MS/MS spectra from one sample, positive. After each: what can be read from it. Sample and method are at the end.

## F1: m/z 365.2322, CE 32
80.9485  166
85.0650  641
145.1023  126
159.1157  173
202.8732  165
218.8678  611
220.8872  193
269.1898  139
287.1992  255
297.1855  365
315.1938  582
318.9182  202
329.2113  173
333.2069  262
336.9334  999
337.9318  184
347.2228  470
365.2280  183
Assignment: Ion formula probably C21H33O5+. The spectrum may be mixed. Elutes at 13.4 min.

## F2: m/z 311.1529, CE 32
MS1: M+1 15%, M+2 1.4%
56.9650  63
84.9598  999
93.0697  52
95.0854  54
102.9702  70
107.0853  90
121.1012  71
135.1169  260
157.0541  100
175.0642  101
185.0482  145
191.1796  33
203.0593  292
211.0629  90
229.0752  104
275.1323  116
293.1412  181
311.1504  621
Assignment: Precursor loses 2 H2O to 275.1323. Low-mass fragments fit 135.1169 C10H15+, 121.1012 C9H13+, 107.0853 C8H11+, 95.0854 C7H11+, 93.0697 C7H9+. Elutes at 13.4 min.

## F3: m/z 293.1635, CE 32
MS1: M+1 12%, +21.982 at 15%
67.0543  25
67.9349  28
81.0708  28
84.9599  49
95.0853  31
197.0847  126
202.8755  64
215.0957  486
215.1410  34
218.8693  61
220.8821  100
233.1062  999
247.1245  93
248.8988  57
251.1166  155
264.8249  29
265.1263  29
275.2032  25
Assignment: Reads as metal adduct ion. Elutes at 13.3 min.

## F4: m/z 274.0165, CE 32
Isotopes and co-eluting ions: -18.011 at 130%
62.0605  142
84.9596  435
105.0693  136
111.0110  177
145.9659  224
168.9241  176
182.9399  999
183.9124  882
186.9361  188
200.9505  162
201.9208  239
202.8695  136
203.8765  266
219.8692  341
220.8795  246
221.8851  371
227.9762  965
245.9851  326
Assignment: Reads as inorganic or metal-containing ion. Elutes at 13.4 min.

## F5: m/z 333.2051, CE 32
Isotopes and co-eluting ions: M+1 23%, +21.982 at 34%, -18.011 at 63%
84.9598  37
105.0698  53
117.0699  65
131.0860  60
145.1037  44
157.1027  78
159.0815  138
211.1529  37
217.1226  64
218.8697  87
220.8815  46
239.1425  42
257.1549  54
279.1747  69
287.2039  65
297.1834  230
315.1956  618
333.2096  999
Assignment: Precursor loses H2O to 315.1956, 2 H2O to 297.1834, 3 H2O to 279.1747. Low-mass fragments fit 131.0860 C10H11+, 117.0699 C9H9+, 105.0698 C8H9+. Elutes at 13.4 min.

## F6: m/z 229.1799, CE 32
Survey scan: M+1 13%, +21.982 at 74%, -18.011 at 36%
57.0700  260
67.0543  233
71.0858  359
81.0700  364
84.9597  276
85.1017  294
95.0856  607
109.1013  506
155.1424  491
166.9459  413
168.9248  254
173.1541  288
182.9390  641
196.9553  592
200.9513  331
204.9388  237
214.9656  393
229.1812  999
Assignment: Ion formula probably C13H25O3+. Elutes at 13.5 min.

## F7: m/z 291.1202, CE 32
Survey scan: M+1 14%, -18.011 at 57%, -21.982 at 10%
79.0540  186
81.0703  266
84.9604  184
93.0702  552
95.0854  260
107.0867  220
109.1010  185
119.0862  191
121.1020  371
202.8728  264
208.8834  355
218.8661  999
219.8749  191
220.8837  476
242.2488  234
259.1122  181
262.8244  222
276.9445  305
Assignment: Low-mass fragments fit 119.0862 C9H11+, 109.1010 C8H13+, 95.0854 C7H11+, 93.0702 C7H9+, 81.0703 C6H9+, 79.0540 C6H7+. Elutes at 13.3 min.

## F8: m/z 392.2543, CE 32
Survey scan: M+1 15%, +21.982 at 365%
57.0702  429 [C4H9+]
80.9470  55
149.0245  114
149.0605  71 [C9H9O2+]
150.0266  49
207.1132  213 [C11H15N2O2+ (loss of C10H19NO2)]
224.1418  184 [C13H20O3+•]
224.1842  38
266.9831  41
270.2817  70
290.1877  36
308.1964  999 [C16H26N3O3+ (loss of C5H8O)]
374.2449  585 [C21H32N3O3+ (loss of H2O)]
Assignment: Ion C21H34N3O4+, likely [M+H]+ of C21H33N3O4; structure open. Elutes at 13.5 min.
Structure candidates for C21H33N3O4 [M+H]+, most likely first: CC(C)(C)C(=O)Nc1cc(NC(=O)C(C)(C)C)c(O)c(NC(=O)C(C)(C)C)c1 (in silico): 0.19; not listed: 0.81

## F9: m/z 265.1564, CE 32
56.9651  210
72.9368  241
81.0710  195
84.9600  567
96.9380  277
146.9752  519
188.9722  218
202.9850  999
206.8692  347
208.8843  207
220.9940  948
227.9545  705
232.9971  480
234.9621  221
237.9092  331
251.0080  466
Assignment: Ion formula probably C14H26KO2+. Another ion of the same compound would help confirm this. The spectrum may be mixed. Elutes at 13.4 min.

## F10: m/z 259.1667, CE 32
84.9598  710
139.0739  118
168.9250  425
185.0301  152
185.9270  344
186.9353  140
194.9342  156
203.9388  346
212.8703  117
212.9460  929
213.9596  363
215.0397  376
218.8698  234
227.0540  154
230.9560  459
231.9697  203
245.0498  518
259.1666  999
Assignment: The ion is C15H24NaO2+. Another ion of the same compound would help confirm this. Some main peaks are unassigned, so the spectrum may be mixed. The spectrum may be mixed. Elutes at 13.3 min.

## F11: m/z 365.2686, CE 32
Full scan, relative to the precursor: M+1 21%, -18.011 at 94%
67.0544  184 [C5H7+]
79.0543  137 [C6H7+]
81.0700  238 [C6H9+]
93.0697  205 [C7H9+]
95.0852  201 [C7H11+]
107.0852  173 [C8H11+]
109.1013  141 [C8H13+]
121.1009  152 [C9H13+]
131.0855  180 [C10H11+]
173.1334  144 [C13H17+ (loss of C9H20O4)]
202.8736  147
218.8665  290
301.2526  225 [C21H33O+ (loss of CH2O2 + H2O)]
317.2476  458 [C21H33O2+ (loss of CH4O2)]
319.2618  266
329.2486  999 [C22H33O2+ (loss of 2 H2O)]
336.9351  375
347.2589  483 [C22H35O3+ (loss of H2O)]
Assignment: [M+H-H2O]+ of C22H38O5; a weak lead is 7(RS)-7-F2t-dihomo-IsoP (LMFA03110363), CCCCCC=CCC1C(O)CC(O)C1C=CC(O)CCCCCC(=O)O or something close to it. Elutes at 13.4 min.

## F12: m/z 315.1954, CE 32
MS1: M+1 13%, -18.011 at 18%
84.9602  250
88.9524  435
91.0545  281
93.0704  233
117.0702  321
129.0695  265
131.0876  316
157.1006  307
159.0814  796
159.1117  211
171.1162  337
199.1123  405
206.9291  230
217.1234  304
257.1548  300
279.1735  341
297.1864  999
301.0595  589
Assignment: Precursor loses 2 H2O to 279.1735. Low-mass fragments fit 129.0695 C10H9+, 117.0702 C9H9+, 93.0704 C7H9+, 91.0545 C7H7+. Often a marker: 91.0545 (benzyl or tropylium); isomers are possible. Elutes at 13.4 min.

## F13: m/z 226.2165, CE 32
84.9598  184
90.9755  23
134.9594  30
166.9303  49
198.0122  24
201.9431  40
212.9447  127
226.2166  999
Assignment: Ion formula probably C14H28NO+. Another ion of the same compound would help confirm this. The spectrum may be mixed. Elutes at 13.4 min.

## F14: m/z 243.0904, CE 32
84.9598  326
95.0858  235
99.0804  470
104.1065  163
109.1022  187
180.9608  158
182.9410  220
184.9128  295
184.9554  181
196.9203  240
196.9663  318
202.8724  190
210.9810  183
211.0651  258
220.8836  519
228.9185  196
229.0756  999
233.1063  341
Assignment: Low-mass fragments fit 104.1065 C5H14NO+, 99.0804 C6H11O+, 95.0858 C7H11+. Often a marker: 104.1065 (choline); isomers are possible. The spectrum may be mixed. Elutes at 13.3 min.

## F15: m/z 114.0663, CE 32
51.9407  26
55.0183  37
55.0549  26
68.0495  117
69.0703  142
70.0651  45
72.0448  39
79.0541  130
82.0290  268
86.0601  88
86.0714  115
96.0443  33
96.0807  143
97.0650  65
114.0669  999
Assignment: The ion is C4H8N3O+. The spectrum may be mixed. Elutes at 13.3 min.

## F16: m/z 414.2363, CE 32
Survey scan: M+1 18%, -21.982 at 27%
325.2746  5
329.1717  22 [C18H26NaO4+ (loss of C3H7N3)]
396.2255  157 [C21H31N3NaO3+ (loss of H2O)]
414.2364  999 [precursor]
Assignment: Ion C21H33N3NaO4+, likely [M+Na]+ of C21H33N3O4; structure open. Another ion of the same compound would help confirm this. Elutes at 13.5 min.

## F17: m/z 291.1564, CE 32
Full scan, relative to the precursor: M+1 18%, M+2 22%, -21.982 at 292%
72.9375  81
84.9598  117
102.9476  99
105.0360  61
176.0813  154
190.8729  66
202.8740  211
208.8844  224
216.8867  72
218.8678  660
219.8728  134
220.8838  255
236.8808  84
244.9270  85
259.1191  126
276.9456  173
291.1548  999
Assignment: Reads as inorganic or metal-containing ion. Elutes at 13.4 min.

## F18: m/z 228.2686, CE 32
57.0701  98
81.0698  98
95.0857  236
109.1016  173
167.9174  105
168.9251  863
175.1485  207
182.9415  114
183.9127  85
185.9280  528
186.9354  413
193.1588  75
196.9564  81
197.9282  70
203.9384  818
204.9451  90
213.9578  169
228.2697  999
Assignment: Ion formula probably C15H34N+. The call may need more than this one scan. Some main peaks are unassigned, so the spectrum may be mixed. The spectrum may be mixed. Elutes at 13.4 min.

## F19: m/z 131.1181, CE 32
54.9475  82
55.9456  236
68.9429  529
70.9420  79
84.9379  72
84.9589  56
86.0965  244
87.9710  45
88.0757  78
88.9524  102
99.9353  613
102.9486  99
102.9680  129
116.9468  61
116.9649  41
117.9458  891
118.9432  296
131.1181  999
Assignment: Reads as inorganic or metal-containing ion. The spectrum may be mixed. Elutes at 13.3 min.

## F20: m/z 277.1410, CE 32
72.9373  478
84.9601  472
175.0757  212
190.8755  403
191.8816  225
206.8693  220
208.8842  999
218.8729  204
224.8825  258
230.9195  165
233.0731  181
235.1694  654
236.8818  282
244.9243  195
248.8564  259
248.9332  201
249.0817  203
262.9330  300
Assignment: Reads as inorganic or metal-containing ion. The spectrum may be mixed. Elutes at 13.5 min.

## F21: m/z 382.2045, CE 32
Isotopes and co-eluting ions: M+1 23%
67.0545  296 [C5H7+]
79.0541  524 [C6H7+]
91.0542  522 [C7H7+]
93.0703  353 [C7H9+]
95.0854  260 [C7H11+]
105.0699  468 [C8H9+]
117.0699  709 [C9H9+]
119.0858  400 [C9H11+]
121.1014  295 [C9H13+]
122.0273  941 [C3H8NO2S+]
129.0701  384 [C10H9+]
131.0854  830 [C10H11+]
133.1009  269 [C10H13+]
145.1013  503 [C11H13+]
159.1179  363 [C12H15+]
185.1320  371 [C14H17+ (loss of C6H15NO4S)]
187.1476  999 [C14H19+ (loss of C6H13NO4S)]
201.1647  449 [C15H21+ (loss of C5H11NO4S)]
Assignment: Ion C20H32NO4S+, likely [M+H]+ of C20H31NO4S; structure open. Elutes at 13.4 min.

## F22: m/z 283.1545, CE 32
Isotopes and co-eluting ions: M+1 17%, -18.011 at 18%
84.9600  179
123.1171  31
209.1173  999 [C12H17O3+ (loss of C3H6O2)]
209.1624  53
223.1339  241 [C13H19O3+ (loss of C2H4O2)]
251.1227  166
251.1797  79
255.8777  49
268.9818  37
269.8913  63
Assignment: Ion C15H23O5+, likely [M+H]+ of C15H22O5; structure open. Elutes at 13.3 min.

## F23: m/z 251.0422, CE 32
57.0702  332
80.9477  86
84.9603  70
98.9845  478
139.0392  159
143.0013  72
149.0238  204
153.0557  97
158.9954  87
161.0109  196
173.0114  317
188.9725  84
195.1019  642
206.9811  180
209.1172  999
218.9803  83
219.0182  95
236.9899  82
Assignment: Low-mass fragments fit 139.0392 C7H7O3+, 57.0702 C4H9+. The spectrum may be mixed. Elutes at 13.3 min.

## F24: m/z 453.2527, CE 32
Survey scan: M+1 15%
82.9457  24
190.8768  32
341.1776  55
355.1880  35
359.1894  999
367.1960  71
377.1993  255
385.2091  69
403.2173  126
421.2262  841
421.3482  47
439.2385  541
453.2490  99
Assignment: Precursor loses CH4O to 421.2262. Formula candidates: C22H37N4O4S+ 0.13. Elutes at 13.3 min.

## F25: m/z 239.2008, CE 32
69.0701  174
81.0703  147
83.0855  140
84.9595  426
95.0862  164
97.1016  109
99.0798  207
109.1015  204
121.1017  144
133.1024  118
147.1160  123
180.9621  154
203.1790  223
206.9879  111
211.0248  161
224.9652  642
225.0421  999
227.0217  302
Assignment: Ion formula probably C15H27O2+. The spectrum may be mixed. Elutes at 13.3 min.

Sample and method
MS platform: Thermo Q Exactive HF-X Orbitrap
This injection: run type: pooled QC; chromatography: Reversed phase; Acquity UPLC HSS T3 C18 (100 x 2.1mm, 1.8um); material: Seminal plasma
Study: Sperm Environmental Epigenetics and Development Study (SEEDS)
